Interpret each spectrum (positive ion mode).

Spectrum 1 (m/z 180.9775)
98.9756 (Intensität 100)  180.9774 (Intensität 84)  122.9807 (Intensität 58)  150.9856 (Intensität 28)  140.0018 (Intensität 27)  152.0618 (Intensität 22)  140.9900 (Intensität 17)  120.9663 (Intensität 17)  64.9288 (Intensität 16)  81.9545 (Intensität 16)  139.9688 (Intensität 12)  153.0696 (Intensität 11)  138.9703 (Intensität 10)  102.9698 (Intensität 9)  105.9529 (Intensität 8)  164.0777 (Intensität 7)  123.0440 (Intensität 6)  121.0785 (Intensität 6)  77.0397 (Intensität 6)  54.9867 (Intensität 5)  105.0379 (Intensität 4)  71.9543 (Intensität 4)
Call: Reads as inorganic or metal-containing ion. Estimated probability 0.80. RT = 14.6 min

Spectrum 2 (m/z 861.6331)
861.6349 (Intensität 100)[C53H90KO6+ (precursor)]  602.5218 (Intensität 32)[C41H71K+•]  601.5143 (Intensität 13)  574.4872 (Intensität 7)[C39H67K+•]  846.6493 (Intensität 5)  576.5031 (Intensität 5)[C39H69K+•]  573.4920 (Intensität 5)  844.7079 (Intensität 5)  195.0359 (Intensität 3)  548.4852 (Intensität 3)  844.7375 (Intensität 2)  578.5212 (Intensität 2)  575.5010 (Intensität 2)[C37H67O4+]  604.5487 (Intensität 2)  603.5416 (Intensität 2)  589.4874 (Intensität 2)  721.4705 (Intensität 2)  524.4653 (Intensität 1)  795.6547 (Intensität 1)  801.4556 (Intensität 1)  547.4751 (Intensität 1)  846.6953 (Intensität 1)
Call: Tentative composition C53H90KO6+. RT = 9.6 min

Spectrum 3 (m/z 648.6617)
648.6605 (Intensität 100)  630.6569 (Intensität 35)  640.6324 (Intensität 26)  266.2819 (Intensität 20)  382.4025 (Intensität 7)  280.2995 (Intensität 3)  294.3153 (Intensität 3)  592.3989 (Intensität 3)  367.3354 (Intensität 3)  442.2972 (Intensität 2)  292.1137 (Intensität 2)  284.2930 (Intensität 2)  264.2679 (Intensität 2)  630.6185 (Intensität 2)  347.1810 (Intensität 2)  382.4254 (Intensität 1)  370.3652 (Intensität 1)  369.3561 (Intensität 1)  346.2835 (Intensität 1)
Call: Tentative composition C43H86NO2+. RT = 9.3 min

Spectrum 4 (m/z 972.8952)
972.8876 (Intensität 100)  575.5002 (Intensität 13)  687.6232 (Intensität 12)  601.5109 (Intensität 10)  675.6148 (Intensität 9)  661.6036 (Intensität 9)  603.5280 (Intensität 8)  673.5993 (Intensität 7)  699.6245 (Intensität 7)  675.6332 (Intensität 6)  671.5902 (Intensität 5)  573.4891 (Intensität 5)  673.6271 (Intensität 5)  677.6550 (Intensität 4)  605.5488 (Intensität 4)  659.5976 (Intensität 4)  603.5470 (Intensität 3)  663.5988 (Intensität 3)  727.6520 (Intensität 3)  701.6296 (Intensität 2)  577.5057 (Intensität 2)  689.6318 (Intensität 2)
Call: Composition C62H118NO6+; not identified further. RT = 11.3 min

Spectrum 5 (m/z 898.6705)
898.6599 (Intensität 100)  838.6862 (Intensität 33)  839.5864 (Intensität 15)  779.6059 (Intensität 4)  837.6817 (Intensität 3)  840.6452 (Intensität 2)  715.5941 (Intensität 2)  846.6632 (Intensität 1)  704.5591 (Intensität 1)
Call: Tentative composition C52H94NNaO7P+. RT = 8.4 min

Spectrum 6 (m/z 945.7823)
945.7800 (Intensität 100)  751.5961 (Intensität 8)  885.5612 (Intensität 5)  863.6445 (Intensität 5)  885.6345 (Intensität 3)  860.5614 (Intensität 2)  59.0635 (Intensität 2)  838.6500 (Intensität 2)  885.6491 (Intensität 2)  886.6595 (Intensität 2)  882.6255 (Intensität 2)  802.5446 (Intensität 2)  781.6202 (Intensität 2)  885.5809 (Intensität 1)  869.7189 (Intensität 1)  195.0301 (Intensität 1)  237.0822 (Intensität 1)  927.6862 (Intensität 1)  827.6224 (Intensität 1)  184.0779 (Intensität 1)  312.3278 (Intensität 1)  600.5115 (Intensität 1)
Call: Tentative composition C57H105N2O8+. This ion alone may not settle the call. RT = 9.1 min

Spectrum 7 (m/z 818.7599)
523.4691 (Intensität 100)[C33H63O4+]  545.4536 (Intensität 98)  573.4849 (Intensität 93)  521.4540 (Intensität 77)[C33H61O4+]  547.4708 (Intensität 46)[C35H63O4+]  575.5009 (Intensität 44)[C37H67O4+]  801.6931 (Intensität 38)  519.4389 (Intensität 34)[C33H59O4+]  601.5169 (Intensität 33)  261.2213 (Intensität 16)[C18H29O+]  783.6835 (Intensität 15)  549.4861 (Intensität 14)[C35H65O4+]  577.5175 (Intensität 10)[C37H69O4+]  313.2741 (Intensität 9)[C19H37O3+]  285.2423 (Intensität 8)[C17H33O3+]  243.2106 (Intensität 7)[C18H27+]  816.0840 (Intensität 6)  495.4388 (Intensität 4)[C31H59O4+]  263.2365 (Intensität 4)  317.2465 (Intensität 3)  603.5313 (Intensität 3)  211.2059 (Intensität 3)
Call: Tentative composition C52H100NO5+. RT = 10.0 min

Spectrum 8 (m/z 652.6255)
634.6147 (Intensität 100)[C41H80NO3+]  652.6248 (Intensität 49)[C41H82NO4+ (precursor)]  264.2695 (Intensität 32)[C18H34N+]  616.5982 (Intensität 32)  617.5500 (Intensität 9)  339.2859 (Intensität 8)  250.2515 (Intensität 8)[C17H32N+]  282.2828 (Intensität 8)  604.5909 (Intensität 8)  252.2687 (Intensität 6)[C17H34N+]  353.3008 (Intensität 5)  604.6180 (Intensität 3)  238.2460 (Intensität 3)
Call: Ion C41H82NO4+, likely [M+H]+ of C41H81NO4; structure open. This scan alone may not settle the call. Estimated probability 0.74. RT = 8.5 min

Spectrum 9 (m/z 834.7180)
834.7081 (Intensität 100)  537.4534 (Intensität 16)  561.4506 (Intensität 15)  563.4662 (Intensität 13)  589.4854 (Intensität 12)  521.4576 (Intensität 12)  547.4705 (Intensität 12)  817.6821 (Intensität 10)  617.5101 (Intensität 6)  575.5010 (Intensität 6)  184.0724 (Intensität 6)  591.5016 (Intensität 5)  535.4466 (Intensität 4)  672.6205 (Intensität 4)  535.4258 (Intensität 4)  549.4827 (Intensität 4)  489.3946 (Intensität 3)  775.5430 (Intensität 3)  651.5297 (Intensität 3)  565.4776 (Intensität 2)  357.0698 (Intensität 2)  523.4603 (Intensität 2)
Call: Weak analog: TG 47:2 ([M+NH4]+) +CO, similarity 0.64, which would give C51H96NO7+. RT = 9.0 min

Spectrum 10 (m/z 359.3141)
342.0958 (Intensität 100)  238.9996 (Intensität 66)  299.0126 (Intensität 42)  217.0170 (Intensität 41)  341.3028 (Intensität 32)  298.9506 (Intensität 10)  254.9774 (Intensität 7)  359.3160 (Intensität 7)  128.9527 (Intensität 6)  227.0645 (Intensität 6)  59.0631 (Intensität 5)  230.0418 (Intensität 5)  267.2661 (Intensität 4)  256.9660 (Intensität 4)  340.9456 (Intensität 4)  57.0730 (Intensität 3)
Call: Composition C21H43O4+; not identified further. RT = 14.0 min

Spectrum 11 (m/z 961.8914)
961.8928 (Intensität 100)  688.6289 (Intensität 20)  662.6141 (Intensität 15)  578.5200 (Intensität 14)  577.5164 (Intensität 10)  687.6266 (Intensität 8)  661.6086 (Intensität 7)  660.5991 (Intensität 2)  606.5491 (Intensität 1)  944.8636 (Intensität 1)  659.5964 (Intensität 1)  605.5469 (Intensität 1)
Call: Tentative composition C61H118NO6+. The selected precursor is its M+1 isotope peak. RT = 11.3 min

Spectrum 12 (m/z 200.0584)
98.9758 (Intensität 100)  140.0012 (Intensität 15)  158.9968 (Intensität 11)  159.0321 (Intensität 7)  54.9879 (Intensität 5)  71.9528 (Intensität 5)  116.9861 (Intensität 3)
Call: Probably not a sample metabolite as such: calcium adduct ion, CaC7H14NO3+. Estimated probability 0.58. RT = 16.3 min

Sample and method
Organism or sample type: Homo sapiens
Material: fasted plasma
Method: positive mode QTOF
Clinical group: bipolar disorder (type I)
Project: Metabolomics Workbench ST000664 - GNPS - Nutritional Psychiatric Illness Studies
